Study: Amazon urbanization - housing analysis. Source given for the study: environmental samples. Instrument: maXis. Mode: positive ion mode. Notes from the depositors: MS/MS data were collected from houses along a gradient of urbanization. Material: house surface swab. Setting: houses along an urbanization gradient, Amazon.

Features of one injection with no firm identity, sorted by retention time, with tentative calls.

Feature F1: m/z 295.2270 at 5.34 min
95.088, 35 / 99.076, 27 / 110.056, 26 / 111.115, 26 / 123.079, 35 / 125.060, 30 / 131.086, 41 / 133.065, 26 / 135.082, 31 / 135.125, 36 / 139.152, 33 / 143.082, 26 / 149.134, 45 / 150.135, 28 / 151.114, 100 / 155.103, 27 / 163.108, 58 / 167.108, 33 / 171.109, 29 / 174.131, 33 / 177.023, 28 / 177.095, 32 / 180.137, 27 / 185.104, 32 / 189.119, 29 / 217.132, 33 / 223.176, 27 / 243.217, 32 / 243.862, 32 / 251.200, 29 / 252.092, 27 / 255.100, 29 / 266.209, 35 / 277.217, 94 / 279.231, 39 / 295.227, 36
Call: Best ion formula, uncertain: C18H31O3+. Some main peaks are unassigned, so the spectrum may be mixed.

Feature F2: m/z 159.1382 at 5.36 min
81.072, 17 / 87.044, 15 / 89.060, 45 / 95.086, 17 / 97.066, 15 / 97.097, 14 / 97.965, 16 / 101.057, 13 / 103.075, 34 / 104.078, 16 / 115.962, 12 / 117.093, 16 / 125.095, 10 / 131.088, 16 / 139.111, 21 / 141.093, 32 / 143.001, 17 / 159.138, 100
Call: Ion C9H19O2+, likely [M+H]+ of C9H18O2; structure open.

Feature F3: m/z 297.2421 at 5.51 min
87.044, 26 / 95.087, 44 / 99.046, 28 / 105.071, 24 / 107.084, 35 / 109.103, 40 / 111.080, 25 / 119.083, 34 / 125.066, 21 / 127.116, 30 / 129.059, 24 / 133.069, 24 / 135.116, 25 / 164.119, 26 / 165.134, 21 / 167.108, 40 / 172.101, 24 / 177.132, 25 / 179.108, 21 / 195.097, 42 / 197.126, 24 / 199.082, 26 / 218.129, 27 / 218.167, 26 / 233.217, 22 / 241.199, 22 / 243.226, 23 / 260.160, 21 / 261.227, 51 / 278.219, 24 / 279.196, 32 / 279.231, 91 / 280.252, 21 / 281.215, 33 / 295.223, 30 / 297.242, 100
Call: Best ion formula, uncertain: C18H33O3+. Some main peaks are unassigned, so the spectrum may be mixed.

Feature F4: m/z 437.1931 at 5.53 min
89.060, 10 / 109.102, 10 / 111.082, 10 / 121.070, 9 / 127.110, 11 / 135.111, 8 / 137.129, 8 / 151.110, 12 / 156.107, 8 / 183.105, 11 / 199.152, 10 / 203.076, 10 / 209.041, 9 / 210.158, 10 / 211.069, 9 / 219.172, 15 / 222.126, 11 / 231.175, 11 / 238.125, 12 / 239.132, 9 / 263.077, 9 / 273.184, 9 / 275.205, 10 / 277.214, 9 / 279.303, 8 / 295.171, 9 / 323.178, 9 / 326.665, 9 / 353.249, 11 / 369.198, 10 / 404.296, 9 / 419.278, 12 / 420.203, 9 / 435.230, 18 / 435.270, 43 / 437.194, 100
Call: Best ion formula, uncertain: C24H30NaO6+. This ion alone may not settle the call.

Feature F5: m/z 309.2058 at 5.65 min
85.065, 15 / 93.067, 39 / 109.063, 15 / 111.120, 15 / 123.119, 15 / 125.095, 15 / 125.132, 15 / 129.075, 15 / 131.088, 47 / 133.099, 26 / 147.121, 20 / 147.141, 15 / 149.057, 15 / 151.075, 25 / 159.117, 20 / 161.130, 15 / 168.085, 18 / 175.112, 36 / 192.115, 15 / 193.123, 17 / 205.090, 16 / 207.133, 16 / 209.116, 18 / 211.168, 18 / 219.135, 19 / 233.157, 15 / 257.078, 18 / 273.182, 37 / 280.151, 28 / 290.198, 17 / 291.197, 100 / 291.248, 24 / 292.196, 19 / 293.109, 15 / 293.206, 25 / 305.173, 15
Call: Best ion formula, uncertain: C18H29O4+. Some main peaks are unassigned, so the spectrum may be mixed.

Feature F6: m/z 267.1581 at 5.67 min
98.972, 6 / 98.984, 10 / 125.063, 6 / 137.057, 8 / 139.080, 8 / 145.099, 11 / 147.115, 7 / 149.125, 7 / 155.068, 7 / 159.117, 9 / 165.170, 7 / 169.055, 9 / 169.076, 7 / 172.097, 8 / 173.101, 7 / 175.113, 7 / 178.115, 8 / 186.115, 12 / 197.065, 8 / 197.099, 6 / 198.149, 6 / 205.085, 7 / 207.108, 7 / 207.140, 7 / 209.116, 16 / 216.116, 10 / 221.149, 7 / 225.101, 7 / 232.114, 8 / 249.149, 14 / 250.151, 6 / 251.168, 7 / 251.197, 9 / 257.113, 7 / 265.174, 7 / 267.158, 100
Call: Best ion formula, uncertain: C15H23O4+.

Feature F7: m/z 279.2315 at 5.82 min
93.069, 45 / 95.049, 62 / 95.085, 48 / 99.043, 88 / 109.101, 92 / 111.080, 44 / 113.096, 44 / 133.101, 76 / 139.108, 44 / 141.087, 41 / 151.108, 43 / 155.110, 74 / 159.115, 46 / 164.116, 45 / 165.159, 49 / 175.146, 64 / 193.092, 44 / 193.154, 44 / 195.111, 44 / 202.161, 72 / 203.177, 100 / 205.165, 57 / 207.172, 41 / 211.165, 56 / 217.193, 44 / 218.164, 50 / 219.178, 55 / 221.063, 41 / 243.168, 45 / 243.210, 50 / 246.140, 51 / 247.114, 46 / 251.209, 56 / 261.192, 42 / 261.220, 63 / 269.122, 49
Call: Best ion formula, uncertain: C18H31O2+. Possibly formed in the source. Some main peaks are unassigned, so the spectrum may be mixed.

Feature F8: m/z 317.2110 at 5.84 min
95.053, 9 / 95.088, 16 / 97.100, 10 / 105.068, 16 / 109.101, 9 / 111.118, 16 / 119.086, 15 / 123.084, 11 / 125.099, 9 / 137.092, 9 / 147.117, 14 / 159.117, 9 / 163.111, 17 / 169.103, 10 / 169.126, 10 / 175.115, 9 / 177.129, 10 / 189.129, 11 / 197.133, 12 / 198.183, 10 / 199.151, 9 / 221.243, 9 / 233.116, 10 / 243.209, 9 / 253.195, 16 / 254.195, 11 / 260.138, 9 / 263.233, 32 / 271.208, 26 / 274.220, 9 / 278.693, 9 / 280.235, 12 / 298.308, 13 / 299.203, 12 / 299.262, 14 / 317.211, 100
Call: Composition C20H29O3+; not identified further.

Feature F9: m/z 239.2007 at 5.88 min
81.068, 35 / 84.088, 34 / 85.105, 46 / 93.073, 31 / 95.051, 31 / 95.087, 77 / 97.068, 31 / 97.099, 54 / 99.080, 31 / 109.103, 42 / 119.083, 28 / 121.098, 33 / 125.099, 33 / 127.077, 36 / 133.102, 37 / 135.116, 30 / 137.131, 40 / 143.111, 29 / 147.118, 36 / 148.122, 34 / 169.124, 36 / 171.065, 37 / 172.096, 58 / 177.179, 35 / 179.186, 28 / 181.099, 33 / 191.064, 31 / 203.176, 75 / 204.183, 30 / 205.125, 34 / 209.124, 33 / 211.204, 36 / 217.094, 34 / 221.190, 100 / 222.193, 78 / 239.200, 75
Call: Best ion formula, uncertain: C15H27O2+. Some main peaks are unassigned, so the spectrum may be mixed.

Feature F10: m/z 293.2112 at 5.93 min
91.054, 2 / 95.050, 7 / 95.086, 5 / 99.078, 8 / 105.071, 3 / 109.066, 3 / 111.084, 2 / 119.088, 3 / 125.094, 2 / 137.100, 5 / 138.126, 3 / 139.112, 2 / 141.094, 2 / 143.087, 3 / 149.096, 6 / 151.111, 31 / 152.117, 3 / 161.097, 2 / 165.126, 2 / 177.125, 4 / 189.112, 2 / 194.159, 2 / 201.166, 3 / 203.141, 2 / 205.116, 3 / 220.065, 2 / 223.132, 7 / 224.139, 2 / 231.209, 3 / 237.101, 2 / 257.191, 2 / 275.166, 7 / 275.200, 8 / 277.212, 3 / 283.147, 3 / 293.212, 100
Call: Best ion formula, uncertain: C18H29O3+.
Peaks:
  91.054 C7H7+
  95.050 C6H7O+
  95.086 C7H11+
  105.071 C8H9+
  139.112 C9H15O+
  149.096 C10H13O+
  151.111 C10H15O+
  161.097 C11H13O+
  165.126 C11H17O+
  223.132 C13H19O3+ (C5H10 lost)
  231.209 C17H27+ (CH2O3 lost)
  257.191 C18H25O+ (2 H2O lost)
  275.200 C18H27O2+ (H2O lost)
  293.212 precursor

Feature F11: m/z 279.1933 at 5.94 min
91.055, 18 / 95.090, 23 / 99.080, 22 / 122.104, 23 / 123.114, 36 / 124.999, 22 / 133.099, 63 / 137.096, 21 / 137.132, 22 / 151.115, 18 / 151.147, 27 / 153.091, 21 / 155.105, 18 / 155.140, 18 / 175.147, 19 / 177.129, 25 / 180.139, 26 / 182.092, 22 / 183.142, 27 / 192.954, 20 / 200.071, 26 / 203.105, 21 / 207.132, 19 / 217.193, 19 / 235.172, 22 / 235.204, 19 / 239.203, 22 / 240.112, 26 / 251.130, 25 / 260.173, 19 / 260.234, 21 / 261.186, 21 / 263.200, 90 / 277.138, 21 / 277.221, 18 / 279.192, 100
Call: Composition C15H28NaO3+; not identified further. This ion alone may not settle the call.

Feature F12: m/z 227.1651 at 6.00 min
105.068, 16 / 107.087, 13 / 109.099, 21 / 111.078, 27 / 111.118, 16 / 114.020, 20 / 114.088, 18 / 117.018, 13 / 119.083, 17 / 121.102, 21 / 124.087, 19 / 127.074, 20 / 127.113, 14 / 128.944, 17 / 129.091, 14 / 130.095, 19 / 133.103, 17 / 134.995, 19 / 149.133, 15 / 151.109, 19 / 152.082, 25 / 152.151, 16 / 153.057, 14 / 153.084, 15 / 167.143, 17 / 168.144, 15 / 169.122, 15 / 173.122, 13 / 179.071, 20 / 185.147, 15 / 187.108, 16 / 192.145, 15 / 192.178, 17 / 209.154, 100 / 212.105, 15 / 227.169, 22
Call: Best ion formula, uncertain: C13H23O3+. Some main peaks are unassigned, so the spectrum may be mixed.

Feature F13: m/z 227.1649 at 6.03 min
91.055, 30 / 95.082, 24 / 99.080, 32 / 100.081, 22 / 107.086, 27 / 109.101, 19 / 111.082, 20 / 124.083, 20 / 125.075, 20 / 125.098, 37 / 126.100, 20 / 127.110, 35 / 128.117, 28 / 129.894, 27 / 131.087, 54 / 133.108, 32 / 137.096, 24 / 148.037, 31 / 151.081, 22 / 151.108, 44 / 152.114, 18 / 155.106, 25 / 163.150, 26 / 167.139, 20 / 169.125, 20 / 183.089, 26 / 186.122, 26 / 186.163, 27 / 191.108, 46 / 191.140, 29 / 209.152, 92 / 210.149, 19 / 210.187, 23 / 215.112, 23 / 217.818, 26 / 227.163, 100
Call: Best ion formula, uncertain: C13H23O3+. Some main peaks are unassigned, so the spectrum may be mixed.

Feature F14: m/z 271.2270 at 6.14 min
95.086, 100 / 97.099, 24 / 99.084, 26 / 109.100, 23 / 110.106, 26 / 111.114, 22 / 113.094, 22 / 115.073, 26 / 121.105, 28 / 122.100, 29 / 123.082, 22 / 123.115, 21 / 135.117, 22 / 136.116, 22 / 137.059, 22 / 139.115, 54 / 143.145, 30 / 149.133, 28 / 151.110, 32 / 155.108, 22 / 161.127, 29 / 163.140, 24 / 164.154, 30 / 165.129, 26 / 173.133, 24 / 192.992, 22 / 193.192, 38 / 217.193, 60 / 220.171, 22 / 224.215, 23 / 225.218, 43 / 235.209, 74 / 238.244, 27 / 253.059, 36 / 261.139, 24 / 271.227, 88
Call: Best ion formula, uncertain: C16H31O3+.

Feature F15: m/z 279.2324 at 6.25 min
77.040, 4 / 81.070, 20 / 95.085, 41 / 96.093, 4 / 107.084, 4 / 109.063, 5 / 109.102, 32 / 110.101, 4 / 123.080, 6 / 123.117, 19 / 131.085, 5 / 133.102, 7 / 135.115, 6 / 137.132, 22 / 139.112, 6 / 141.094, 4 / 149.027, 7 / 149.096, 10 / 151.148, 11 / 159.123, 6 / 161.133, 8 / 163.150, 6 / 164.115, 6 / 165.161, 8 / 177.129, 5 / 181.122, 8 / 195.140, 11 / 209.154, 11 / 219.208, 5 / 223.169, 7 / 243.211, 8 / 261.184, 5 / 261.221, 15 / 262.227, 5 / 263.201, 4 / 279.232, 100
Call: Composition C18H31O2+; not identified further. Likely class: Fatty Acyls.
Peaks:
  81.070 C6H9+
  95.085 C7H11+
  109.102 C8H13+
  123.080 C8H11O+
  123.117 C9H15+
  131.085 C10H11+
  133.102 C10H13+
  137.132 C10H17+
  139.112 C9H15O+
  149.096 C10H13O+
  151.148 C11H19+
  161.133 C12H17+
  177.129 C12H17O+
  181.122 C11H17O2+ (C7H14 lost)
  209.154 C13H21O2+ (C5H10 lost)
  223.169 C14H23O2+ (C4H8 lost)
  243.211 C18H27+ (2 H2O lost)
  261.221 C18H29O+ (H2O lost)
  262.227 C18H30O+•
  263.201 C17H27O2+ (CH4 lost)
  279.232 precursor

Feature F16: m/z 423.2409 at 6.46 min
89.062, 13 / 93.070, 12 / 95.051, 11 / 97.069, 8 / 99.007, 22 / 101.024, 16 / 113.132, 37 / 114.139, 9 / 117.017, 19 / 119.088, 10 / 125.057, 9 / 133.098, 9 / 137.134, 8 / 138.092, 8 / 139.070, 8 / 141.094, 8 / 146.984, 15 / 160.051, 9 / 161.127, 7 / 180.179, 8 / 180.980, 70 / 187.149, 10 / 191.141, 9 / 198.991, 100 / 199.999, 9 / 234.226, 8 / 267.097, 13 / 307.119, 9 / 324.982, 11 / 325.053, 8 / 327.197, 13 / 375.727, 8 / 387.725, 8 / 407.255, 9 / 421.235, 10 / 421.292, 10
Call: [M+H]+ of C20H38O7S; best candidate, uncertain: Docusate, CCCCC(CC)COC(=O)CC(C(=O)OCC(CC)CCCC)S(=O)(=O)O.
Peaks:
  93.070 C7H9+
  99.007 C4H3O3+
  101.024 C4H5O3+
  113.132 C8H17+
  119.088 C6H15S+
  137.134 C10H17+
  180.980 C4H5O6S+
  187.149 C14H19+
  198.991 C4H7O7S+
  307.119 C13H23O6S+
  327.197 C18H31O3S+ (C2H8O4 lost)
Structure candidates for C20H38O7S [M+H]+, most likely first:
  Docusate, CCCCC(CC)COC(=O)CC(C(=O)OCC(CC)CCCC)S(=O)(=O)O: 0.56
  1,4-dioctoxy-1,4-dioxobutane-2-sulfonic acid, CCCCCCCCOC(=O)CC(C(=O)OCCCCCCCC)S(=O)(=O)O: 0.09
  something else: 0.35
